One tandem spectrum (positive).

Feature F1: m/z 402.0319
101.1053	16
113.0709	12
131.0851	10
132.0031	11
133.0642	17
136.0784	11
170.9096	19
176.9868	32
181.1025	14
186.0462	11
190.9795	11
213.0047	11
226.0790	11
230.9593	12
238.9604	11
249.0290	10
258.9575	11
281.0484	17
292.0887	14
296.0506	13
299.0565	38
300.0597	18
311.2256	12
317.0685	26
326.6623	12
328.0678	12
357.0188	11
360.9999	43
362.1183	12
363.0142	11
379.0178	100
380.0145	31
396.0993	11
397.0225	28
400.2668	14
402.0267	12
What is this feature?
Small ions: 131.0851 C10H11+, 113.0709 C5H9N2O+, 101.1053 C5H13N2+. tR 299 s.

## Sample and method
Organism or sample type: Mus musculus
Mass spectrometer: maXis
Dataset: CalTech murine model autism study
Tags: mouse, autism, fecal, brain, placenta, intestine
